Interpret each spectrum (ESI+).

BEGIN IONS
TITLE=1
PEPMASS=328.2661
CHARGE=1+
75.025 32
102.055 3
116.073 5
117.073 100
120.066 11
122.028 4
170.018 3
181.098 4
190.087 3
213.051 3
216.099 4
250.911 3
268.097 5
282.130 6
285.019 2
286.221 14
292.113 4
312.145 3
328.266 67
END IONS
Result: Neutral losses: C3H6 to 286.221. By mass alone: 120.066 C4H10NO3+. No confident formula. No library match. RT 1.4 min.

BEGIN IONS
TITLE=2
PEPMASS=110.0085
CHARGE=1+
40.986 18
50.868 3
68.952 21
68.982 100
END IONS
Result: Reads as inorganic or metal-containing ion. This scan alone may not settle the call. (p = 0.77). RT 1.0 min.

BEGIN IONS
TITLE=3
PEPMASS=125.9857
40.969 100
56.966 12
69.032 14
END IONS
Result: Reads as inorganic or metal-containing ion. This scan alone may not settle the call. (p = 0.70). RT 1.7 min.

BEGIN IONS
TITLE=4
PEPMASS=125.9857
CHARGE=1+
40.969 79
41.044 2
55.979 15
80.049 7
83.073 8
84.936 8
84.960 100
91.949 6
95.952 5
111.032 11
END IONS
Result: Reads as inorganic or metal-containing ion. This scan alone may not settle the call. (p = 0.77). RT 1.6 min.

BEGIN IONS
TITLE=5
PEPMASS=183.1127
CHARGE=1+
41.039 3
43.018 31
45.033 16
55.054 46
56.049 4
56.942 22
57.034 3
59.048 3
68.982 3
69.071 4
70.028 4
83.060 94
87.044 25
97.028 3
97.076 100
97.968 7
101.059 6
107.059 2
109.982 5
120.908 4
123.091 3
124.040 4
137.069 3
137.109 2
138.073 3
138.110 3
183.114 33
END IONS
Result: Tentative composition C9H15N2O2+. (p = 0.83). RT 1.5 min.
Annotated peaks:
  43.018 C2H3O+ (loss of C7H12N2O)
  45.033 C2H5O+ (loss of C7H10N2O)
  55.054 C4H7+ (loss of C5H8N2O2)
  56.049 C3H6N+ (loss of C6H9NO2)
  69.071 C5H9+ (loss of C4H6N2O2)
  70.028 C3H4NO+ (loss of C6H11NO)
  83.060 C4H7N2+ (loss of C5H8O2)
  87.044 C4H7O2+ (loss of C5H8N2)
  97.076 C5H9N2+ (loss of C4H6O2)
  101.059 C5H9O2+ (loss of C4H6N2)
  183.114 C9H15N2O2+ precursor

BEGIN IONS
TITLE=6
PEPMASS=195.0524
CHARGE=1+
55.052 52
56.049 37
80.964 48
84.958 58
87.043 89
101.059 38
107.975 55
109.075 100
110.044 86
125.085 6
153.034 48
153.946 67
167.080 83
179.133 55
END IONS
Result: The ion is C7H12KN2O2+. Another ion of the same compound would help confirm this. RT 1.4 min.

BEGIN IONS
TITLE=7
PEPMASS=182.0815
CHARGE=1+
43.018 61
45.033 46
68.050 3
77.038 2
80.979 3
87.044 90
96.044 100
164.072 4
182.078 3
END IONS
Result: C9H12NO3+; most likely C9H12NO3 as [M]+. No structure assigned. (p = 0.84). RT 1.2 min.
Structure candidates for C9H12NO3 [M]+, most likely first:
  0.20 O=C(O)CCC[n+]1cccc(O)c1 (in silico)
  0.80 none of these
Annotated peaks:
  43.018 C2H3O+ (loss of C7H9NO2)
  45.033 C2H5O+ (loss of C7H7NO2)
  87.044 C4H7O2+ (loss of C5H5NO)
  96.044 C5H6NO+ (loss of C4H6O2)

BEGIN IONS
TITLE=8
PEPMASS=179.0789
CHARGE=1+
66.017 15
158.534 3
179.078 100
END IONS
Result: The ion is C7H12N2NaO2+. Another ion of the same compound would help confirm this. RT 1.4 min.

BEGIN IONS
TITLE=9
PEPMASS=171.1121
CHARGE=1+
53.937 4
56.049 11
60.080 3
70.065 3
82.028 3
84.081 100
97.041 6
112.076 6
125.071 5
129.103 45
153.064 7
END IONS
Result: C8H15N2O2+; most likely C8H14N2O2 as [M+H]+. No structure assigned. (p = 0.89). RT 1.8 min.
Structure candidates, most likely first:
  0.35 N-(2-oxoazepan-3-yl)acetamide, CC(=O)NC1CCCCNC1=O as [M+H]+
  0.13 N-[(3R)-1-methyl-2-oxopiperidin-3-yl]acetamide, CC(=O)NC1CCCN(C)C1=O as [M+H]+
  0.07 N-alpha-acetyllysine, CC(=O)NC(CCCCN)C(=O)O as [M+H-H2O]+
  0.45 none of these
Annotated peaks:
  56.049 C3H6N+ (loss of C5H9NO2)
  84.081 C5H10N+ (loss of C3H5NO2)
  112.076 C6H10NO+ (loss of C2H5NO)
  125.071 C6H9N2O+ (loss of C2H6O)
  129.103 C6H13N2O+ (loss of C2H2O)

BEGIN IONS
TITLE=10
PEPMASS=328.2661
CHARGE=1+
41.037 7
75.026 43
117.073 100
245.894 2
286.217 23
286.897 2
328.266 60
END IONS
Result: Tentative formulas, best first: C19H38NOS+, score 0.14. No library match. RT 0.5 min.

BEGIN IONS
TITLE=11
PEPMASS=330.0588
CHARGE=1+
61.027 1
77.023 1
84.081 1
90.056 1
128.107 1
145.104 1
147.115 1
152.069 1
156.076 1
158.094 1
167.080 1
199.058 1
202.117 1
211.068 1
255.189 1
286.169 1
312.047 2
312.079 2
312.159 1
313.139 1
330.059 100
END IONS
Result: By mass alone: 156.076 C6H10N3O2+, 128.107 C7H14NO+, 84.081 C5H10N+, 77.023 C2H5O3+. Possible markers: 84.081 (lysine or pipecolate immonium). No confident formula. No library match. RT 1.1 min.

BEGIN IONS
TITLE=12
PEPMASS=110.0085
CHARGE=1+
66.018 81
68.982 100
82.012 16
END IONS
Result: Reads as inorganic or metal-containing ion. This scan alone may not settle the call. (p = 0.75). RT 0.9 min.

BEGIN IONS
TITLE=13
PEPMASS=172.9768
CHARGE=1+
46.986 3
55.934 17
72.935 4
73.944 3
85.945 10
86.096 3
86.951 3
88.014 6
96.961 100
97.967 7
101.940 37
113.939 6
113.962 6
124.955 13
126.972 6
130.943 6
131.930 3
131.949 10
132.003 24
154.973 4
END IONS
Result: Reads as inorganic or metal-containing ion. (p = 0.80). RT 0.2 min.

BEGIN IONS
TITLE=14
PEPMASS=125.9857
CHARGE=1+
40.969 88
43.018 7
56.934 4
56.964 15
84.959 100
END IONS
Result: Reads as inorganic or metal-containing ion. (p = 0.80). RT 0.4 min.

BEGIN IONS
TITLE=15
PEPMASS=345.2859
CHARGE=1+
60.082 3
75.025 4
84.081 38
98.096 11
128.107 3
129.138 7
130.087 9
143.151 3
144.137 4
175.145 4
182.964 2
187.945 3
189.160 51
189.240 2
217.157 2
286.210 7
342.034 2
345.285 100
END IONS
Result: By mass alone: 130.087 C6H12NO2+, 129.138 C7H17N2+, 128.107 C7H14NO+, 98.096 C6H12N+, 84.081 C5H10N+, 60.082 C3H10N+. Possible markers: 84.081 (lysine or pipecolate immonium). Tentative formulas, best first: C17H37N4O3+, score 0.14. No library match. RT 0.9 min.

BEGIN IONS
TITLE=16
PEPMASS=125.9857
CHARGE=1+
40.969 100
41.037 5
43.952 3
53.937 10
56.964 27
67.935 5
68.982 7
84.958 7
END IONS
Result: Reads as inorganic or metal-containing ion. (p = 0.80). RT 1.0 min.

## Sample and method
Sample origin: Penicillium atrosanguineum
Mass spectrometer: 6545 Q-TOF LC/MS
Study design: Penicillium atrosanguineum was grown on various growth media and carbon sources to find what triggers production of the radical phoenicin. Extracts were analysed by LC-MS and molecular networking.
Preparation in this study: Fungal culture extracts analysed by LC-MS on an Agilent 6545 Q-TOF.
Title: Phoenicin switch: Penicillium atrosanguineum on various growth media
